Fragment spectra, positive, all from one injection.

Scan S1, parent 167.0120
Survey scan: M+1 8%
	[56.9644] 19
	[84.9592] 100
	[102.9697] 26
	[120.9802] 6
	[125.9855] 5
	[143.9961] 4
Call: Probably not a sample metabolite as such: calcium adduct ion, CaC5H7N2O2+. Elutes at 11.5 min. Energy setting: 35.

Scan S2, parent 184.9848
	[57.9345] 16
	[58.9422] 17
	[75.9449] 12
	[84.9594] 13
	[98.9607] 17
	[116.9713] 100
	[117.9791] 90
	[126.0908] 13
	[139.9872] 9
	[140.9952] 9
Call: Likely inorganic or metal-containing ion. Elutes at 11.5 min. Energy setting: 35.

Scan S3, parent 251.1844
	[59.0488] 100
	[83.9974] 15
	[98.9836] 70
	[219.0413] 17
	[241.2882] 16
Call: The ion is C12H27O5+. This scan alone may not settle the call. Some main peaks are unassigned, so the spectrum may be mixed. The spectrum may be mixed. Elutes at 11.5 min. Energy setting: 35.

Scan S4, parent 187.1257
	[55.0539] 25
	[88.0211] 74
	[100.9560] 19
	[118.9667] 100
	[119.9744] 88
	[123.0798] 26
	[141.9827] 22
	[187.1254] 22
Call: The ion is C9H19N2S+. This scan alone may not settle the call. Some main peaks are unassigned, so the spectrum may be mixed. Elutes at 11.5 min. Energy setting: 35.

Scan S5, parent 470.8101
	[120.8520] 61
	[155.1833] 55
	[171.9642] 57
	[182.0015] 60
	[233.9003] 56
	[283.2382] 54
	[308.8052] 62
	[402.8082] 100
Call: Likely inorganic or metal-containing ion. The spectrum may be mixed. Elutes at 11.5 min. Energy setting: 35.

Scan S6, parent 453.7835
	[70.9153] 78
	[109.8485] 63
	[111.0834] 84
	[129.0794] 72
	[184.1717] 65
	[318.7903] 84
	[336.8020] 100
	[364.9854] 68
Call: Likely inorganic or metal-containing ion. The spectrum may be mixed. Elutes at 11.5 min. Energy setting: 35.

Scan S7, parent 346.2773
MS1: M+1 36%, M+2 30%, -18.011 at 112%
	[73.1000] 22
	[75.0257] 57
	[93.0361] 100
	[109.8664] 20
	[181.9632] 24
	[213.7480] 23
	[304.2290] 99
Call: Best ion formula, uncertain: C19H40NO2S+. This scan alone may not settle the call. Elutes at 11.5 min. Energy setting: 35.
Fragment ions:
  304.2290: C16H34NO2S+ loss of C3H6
  93.0361: C3H9OS+
  75.0257: C3H7S+
  73.1000: C5H13+

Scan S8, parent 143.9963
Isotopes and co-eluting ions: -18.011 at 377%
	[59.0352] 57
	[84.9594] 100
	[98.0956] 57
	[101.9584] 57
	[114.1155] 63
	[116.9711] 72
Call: Likely inorganic or metal-containing ion. This scan alone may not settle the call. Elutes at 11.5 min. Energy setting: 35.

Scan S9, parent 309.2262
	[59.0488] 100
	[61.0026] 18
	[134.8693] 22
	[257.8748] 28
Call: Tentatively PPG (5), CC(O)COC(C)COC(C)COC(C)COC(C)CO (C15H32O6, [M+H]+). Elutes at 11.5 min. Energy setting: 35.
Fragment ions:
  59.0488: C3H7O+
Candidates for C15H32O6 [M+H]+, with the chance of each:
  PPG (5), CC(O)COC(C)COC(C)COC(C)COC(C)CO, p=68%
  not listed, p=32%

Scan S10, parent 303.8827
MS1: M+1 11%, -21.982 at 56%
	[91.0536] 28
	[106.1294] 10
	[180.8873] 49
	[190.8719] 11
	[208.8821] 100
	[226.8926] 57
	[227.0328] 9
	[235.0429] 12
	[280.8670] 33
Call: Likely inorganic or metal-containing ion. Elutes at 11.5 min. Energy setting: 35.

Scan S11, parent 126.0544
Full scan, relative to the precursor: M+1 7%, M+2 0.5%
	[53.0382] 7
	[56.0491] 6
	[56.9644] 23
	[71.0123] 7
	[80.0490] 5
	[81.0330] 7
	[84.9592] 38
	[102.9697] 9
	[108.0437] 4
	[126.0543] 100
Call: C6H8NO2+; most likely C6H7NO2 as [M+H]+. No structure assigned. Elutes at 11.5 min. Energy setting: 35.

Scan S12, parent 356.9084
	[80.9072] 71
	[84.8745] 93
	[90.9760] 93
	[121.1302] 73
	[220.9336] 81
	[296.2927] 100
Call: Likely inorganic or metal-containing ion. Elutes at 11.5 min. Energy setting: 35.

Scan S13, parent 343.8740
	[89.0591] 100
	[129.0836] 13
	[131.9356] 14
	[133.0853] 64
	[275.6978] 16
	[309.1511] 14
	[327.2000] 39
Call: Unassigned. The spectrum may be mixed. Elutes at 11.5 min. Energy setting: 35.

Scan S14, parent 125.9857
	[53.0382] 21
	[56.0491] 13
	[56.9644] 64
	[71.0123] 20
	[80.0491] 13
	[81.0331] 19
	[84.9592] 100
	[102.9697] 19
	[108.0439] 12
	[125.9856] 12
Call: Probably not a sample metabolite as such: calcium adduct ion, CaC3H4NO2+. The spectrum may be mixed. Elutes at 11.5 min. Energy setting: 35.

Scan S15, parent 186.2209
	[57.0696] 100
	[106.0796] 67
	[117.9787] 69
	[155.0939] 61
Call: The ion is C12H28N+. Some main peaks are unassigned, so the spectrum may be mixed. Elutes at 11.5 min. Energy setting: 35.

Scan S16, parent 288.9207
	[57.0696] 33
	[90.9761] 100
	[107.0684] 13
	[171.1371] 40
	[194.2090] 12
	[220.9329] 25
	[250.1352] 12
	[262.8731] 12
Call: Unassigned. Elutes at 11.5 min. Energy setting: 35.

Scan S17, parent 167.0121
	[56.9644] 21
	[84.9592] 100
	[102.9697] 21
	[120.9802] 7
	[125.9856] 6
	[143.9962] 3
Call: Likely inorganic or metal-containing ion. Elutes at 11.5 min. Energy setting: 35.

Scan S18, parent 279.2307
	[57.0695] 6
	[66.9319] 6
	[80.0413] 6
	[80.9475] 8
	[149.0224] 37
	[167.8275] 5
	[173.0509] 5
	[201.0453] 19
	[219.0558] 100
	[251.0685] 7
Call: Best ion formula, uncertain: C18H31O2+. This ion alone may not settle the call. The spectrum may be mixed. Elutes at 11.5 min. Energy setting: 35.

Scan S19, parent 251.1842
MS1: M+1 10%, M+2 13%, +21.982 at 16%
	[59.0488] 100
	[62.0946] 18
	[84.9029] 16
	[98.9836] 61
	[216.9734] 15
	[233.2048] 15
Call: The ion is C12H27O5+. This scan alone may not settle the call. Some main peaks are unassigned, so the spectrum may be mixed. Elutes at 11.5 min. Energy setting: 35.

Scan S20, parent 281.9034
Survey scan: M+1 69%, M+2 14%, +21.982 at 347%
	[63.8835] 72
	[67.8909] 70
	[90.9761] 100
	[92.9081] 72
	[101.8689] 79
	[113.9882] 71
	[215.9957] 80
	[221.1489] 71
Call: Likely inorganic or metal-containing ion. Elutes at 11.6 min. Energy setting: 35.

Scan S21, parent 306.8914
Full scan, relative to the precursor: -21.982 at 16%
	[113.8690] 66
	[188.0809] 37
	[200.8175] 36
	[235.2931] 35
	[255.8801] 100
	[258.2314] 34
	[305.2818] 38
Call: Likely inorganic or metal-containing ion. This scan alone may not settle the call. Elutes at 11.6 min. Energy setting: 35.

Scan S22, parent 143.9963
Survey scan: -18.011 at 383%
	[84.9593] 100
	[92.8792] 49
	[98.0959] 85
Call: Likely inorganic or metal-containing ion. This scan alone may not settle the call. Elutes at 11.6 min. Energy setting: 35.

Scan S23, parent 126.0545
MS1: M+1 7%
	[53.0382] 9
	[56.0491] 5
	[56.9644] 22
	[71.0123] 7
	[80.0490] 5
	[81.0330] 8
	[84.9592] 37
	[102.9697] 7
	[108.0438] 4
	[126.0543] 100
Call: C6H8NO2+; most likely C6H7NO2 as [M+H]+. No structure assigned. Elutes at 11.6 min. Energy setting: 35.

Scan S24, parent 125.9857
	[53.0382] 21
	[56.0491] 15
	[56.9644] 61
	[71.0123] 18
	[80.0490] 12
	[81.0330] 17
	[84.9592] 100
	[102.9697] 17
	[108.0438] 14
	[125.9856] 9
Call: Probably not a sample metabolite as such: calcium adduct ion, CaC3H4NO2+. The spectrum may be mixed. Elutes at 11.6 min. Energy setting: 35.

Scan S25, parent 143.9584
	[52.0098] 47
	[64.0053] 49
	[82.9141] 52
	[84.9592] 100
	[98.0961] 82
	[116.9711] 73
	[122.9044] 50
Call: Likely inorganic or metal-containing ion. This scan alone may not settle the call. The spectrum may be mixed. Elutes at 11.6 min. Energy setting: 35.

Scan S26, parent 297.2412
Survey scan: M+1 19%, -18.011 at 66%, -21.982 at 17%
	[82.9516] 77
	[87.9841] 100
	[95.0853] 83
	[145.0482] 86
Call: Best ion formula, uncertain: C18H33O3+. Some main peaks are unassigned, so the spectrum may be mixed. Elutes at 11.6 min. Energy setting: 35.

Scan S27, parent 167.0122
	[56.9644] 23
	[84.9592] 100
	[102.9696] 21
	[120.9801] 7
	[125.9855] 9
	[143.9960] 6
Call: Likely inorganic or metal-containing ion. Elutes at 11.6 min. Energy setting: 35.

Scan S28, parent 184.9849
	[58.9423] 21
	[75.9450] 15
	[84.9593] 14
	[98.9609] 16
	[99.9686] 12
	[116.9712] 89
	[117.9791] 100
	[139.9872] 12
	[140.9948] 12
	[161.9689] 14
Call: Likely inorganic or metal-containing ion. Elutes at 11.6 min. Energy setting: 35.

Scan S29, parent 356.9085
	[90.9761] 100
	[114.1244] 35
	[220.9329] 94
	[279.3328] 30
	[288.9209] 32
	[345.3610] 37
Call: Likely inorganic or metal-containing ion. This scan alone may not settle the call. Elutes at 11.6 min. Energy setting: 35.

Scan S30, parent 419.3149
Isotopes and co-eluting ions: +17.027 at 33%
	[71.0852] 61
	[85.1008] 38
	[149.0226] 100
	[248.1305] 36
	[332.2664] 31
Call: C26H43O4+; most likely C26H42O4 as [M+H]+. No structure assigned. Elutes at 11.6 min. Energy setting: 35.
Fragment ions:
  149.0226: C8H5O3+
  85.1008: C6H13+
  71.0852: C5H11+
Candidates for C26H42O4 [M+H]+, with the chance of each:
  Maxacalcitol, C=C1C(=CC=C2CCCC3(C)C2CCC3C(C)OCCC(C)(C)O)CC(O)CC1O, p=36%
  Diisononyl phthalate, CC(C)CCCCCCOC(=O)c1ccccc1C(=O)OCCCCCCC(C)C, p=6%
  not listed, p=58%

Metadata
Species: Homo sapiens
MS platform: Obitrap ID-X Tribrid
Run details: method: HILIC, positive ESI, metabolomics; time: 2-10 days (fresh, pre-placement); decomposition stage: Fresh; clinical group: deceased body donor; material: tibial bone
Data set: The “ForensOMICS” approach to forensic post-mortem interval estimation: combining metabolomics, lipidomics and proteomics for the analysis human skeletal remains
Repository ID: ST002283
